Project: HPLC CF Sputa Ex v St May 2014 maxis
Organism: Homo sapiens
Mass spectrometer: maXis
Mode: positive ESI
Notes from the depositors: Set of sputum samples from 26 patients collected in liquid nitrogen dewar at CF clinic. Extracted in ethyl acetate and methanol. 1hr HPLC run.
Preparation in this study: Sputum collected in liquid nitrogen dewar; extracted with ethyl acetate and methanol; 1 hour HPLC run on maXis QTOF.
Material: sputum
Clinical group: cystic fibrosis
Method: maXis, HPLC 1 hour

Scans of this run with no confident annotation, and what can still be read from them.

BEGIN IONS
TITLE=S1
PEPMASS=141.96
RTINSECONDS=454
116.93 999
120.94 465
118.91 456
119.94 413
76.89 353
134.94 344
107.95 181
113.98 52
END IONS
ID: Likely inorganic or metal-containing ion.

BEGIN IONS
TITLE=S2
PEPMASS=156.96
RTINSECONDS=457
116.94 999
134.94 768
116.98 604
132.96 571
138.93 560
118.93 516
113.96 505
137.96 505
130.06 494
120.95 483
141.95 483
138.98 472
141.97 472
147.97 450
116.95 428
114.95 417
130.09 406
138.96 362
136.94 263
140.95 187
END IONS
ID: Likely inorganic or metal-containing ion.

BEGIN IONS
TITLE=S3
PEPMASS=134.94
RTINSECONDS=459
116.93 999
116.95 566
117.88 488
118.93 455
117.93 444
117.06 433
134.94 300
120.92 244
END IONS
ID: Likely inorganic or metal-containing ion.

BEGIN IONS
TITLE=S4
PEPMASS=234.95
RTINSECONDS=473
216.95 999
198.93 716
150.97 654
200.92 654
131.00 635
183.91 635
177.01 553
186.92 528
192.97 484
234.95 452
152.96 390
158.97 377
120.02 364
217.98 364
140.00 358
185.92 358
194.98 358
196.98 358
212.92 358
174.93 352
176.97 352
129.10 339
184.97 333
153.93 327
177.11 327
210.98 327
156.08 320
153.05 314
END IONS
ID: Likely inorganic or metal-containing ion.

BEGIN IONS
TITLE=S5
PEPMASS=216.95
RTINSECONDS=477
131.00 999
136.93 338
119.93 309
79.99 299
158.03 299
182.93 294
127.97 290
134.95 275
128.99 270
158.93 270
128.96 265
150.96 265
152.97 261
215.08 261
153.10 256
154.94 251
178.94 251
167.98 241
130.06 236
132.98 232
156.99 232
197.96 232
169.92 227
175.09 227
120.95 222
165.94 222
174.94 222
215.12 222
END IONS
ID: Likely inorganic or metal-containing ion.

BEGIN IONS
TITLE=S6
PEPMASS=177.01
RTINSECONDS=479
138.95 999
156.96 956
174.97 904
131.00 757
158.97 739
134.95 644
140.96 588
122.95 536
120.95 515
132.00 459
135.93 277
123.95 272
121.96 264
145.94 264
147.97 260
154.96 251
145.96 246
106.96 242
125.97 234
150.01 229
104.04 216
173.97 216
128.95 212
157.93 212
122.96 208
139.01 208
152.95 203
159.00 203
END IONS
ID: Likely inorganic or metal-containing ion.

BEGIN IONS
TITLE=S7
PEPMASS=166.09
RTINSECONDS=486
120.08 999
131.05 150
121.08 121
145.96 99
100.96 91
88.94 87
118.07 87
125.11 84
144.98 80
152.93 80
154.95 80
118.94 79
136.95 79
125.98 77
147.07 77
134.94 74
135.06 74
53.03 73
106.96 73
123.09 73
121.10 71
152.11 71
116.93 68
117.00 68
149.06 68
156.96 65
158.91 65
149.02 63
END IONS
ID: Tentative composition C9H12NO2+.
Candidates, with the chance of each: 11% Cinnamic acid, O=C(O)C=Cc1ccccc1 as [M+NH4]+; 6% Phenylalanine, NC(Cc1ccccc1)C(=O)O as [M+H]+; 83% not listed

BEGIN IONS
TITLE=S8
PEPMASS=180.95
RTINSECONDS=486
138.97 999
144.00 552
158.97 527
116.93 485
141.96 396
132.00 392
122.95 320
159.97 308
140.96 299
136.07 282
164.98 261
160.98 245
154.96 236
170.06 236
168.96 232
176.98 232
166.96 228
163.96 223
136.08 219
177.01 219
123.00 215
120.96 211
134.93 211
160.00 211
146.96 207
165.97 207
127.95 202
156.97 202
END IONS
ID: Likely inorganic or metal-containing ion.
